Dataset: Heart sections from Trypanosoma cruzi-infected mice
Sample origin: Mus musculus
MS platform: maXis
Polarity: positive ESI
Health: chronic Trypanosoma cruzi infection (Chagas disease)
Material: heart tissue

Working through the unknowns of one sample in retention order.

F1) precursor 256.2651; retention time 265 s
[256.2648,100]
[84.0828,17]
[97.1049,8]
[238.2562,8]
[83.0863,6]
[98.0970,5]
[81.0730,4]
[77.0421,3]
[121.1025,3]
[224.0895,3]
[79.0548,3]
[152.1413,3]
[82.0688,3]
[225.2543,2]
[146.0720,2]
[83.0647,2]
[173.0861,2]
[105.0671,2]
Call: Mass differences fit H2O to 238.2562. The ion is C16H34NO+. This scan alone may not settle the call.

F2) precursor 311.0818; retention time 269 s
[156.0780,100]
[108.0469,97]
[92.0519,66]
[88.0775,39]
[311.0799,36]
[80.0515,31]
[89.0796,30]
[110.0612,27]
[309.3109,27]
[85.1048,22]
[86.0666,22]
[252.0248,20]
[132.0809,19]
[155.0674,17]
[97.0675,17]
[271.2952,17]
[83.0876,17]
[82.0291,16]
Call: Main product ions: 156.0780 C6H10N3O2+, 110.0612 C6H8NO+, 108.0469 C3H10NOS+, 92.0519 C3H10NS+. [M+H]+ of C12H14N4O4S; best candidate, uncertain: Sulfadimethoxine, COc1cc(NS(=O)(=O)c2ccc(N)cc2)nc(OC)n1. Class: Benzene and substituted derivatives. (p = 0.58).
Structure candidates for C12H14N4O4S [M+H]+, most likely first: Sulfadimethoxine, COc1cc(NS(=O)(=O)c2ccc(N)cc2)nc(OC)n1 58%; Sulfadoxine, COc1ncnc(NS(=O)(=O)c2ccc(N)cc2)c1OC 8%; sulphamoprine, COc1cc(OC)nc(NS(=O)(=O)c2ccc(N)cc2)n1 4%; other 30%

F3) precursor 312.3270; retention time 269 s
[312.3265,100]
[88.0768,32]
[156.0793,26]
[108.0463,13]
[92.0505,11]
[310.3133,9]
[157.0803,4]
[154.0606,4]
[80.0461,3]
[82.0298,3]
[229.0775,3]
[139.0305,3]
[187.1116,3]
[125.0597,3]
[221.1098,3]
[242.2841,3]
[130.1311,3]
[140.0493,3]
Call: Fragments: 242.2841 C16H36N+, 88.0768 C4H10NO+. Best ion formula, uncertain: C20H42NO+.

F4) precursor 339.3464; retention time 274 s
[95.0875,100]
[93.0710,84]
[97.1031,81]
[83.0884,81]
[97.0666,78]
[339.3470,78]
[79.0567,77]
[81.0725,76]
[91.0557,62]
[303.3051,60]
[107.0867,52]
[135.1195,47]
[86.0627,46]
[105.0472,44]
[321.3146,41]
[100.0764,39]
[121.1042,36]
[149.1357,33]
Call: Best ion formula, uncertain: C22H44NO+. What was isolated is the M+1 isotope of that ion.

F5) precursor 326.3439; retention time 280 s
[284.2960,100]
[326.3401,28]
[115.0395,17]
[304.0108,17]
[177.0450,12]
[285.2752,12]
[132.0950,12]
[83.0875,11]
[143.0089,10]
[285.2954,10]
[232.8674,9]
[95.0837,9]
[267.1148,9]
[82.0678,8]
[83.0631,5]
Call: Mass differences fit C3H6 to 284.2960. Best ion formula, uncertain: C21H44NO+. This scan alone may not settle the call.

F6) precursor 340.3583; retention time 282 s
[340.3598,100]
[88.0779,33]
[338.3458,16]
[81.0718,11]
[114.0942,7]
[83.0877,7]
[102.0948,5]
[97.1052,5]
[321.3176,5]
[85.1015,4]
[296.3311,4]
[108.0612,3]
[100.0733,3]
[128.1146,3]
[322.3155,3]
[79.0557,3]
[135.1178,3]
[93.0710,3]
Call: Best ion formula, uncertain: C22H46NO+.

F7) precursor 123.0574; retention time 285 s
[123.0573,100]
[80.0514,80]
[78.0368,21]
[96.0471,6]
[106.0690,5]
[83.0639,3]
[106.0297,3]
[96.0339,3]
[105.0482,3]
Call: Mass differences fit HNCO to 80.0514, CH3NO to 78.0368.

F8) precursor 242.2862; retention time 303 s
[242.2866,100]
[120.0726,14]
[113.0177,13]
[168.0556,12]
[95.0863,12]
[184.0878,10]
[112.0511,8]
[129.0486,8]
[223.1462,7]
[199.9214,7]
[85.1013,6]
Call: Best ion formula, uncertain: C16H36N+. This scan alone may not settle the call.

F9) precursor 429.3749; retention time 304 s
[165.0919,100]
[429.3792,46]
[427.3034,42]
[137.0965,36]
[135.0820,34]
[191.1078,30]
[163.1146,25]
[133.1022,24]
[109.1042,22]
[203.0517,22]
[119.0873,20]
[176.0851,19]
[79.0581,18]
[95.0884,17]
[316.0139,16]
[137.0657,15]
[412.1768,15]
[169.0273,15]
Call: Best ion formula, uncertain: C29H49O2+. This scan alone may not settle the call.

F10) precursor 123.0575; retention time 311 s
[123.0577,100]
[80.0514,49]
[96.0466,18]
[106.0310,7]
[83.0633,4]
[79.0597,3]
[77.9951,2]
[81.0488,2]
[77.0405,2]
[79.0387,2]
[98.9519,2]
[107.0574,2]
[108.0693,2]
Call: Mass differences fit NH3 to 106.0310, HCN to 96.0466, HNCO to 80.0514.

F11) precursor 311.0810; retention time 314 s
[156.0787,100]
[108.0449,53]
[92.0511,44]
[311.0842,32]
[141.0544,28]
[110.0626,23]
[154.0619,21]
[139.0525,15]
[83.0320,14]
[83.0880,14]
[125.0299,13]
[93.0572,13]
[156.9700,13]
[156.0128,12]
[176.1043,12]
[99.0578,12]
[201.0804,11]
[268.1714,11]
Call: Fragments: 108.0449 C6H6NO+, 92.0511 C6H6N+. [M+H]+ of C12H14N4O4S; best candidate, uncertain: Sulfadimethoxine, COc1cc(NS(=O)(=O)c2ccc(N)cc2)nc(OC)n1. Class: Benzene and substituted derivatives. (p = 0.58).
Structure candidates for C12H14N4O4S [M+H]+, most likely first: Sulfadimethoxine, COc1cc(NS(=O)(=O)c2ccc(N)cc2)nc(OC)n1 58%; sulphamoprine, COc1cc(OC)nc(NS(=O)(=O)c2ccc(N)cc2)n1 17%; Sulfadoxine, COc1ncnc(NS(=O)(=O)c2ccc(N)cc2)c1OC 11%; other 14%

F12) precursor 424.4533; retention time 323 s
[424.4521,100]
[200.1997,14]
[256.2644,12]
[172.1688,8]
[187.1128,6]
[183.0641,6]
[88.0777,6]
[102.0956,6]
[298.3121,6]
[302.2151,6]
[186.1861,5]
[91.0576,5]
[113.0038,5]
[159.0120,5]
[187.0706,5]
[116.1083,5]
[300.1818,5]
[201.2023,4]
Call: Peaks explained: 256.2644 C16H34NO+, 200.1997 C12H26NO+, 172.1688 C10H22NO+. Best ion formula, uncertain: C28H58NO+.

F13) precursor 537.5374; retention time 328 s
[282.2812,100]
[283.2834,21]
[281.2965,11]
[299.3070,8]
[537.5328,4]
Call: Fragments: 299.3070 C18H39N2O+, 282.2812 C18H36NO+, 281.2965 C18H37N2+. Tentatively N-[2-(hexadecanoylamino)ethyl]hexadecanamide, CCCCCCCCCCCCCCCC(=O)NCCNC(=O)CCCCCCCCCCCCCCC or a related isomer (C34H68N2O2, [M+H]+). Class: Fatty Acyls. (p = 0.67).
Structure candidates for C34H68N2O2 [M+H]+, most likely first: N-[2-(hexadecanoylamino)ethyl]hexadecanamide, CCCCCCCCCCCCCCCC(=O)NCCNC(=O)CCCCCCCCCCCCCCC 67%; other 33%

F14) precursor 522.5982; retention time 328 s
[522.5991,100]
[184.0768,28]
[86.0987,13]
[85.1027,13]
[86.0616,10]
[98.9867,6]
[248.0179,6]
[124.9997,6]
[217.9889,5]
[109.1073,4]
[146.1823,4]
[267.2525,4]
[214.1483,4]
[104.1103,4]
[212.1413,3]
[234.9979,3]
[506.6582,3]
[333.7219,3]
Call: Low-mass fragments fit 86.0616 C4H8NO+, 85.1027 C6H13+.

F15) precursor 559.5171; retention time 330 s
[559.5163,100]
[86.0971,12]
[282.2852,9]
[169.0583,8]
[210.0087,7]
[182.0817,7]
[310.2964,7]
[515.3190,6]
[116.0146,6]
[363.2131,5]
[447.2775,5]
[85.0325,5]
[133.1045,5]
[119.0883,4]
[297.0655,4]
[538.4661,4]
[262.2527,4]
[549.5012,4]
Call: Best ion formula, uncertain: C34H68N2NaO2+. Another ion of the same compound would help confirm this.
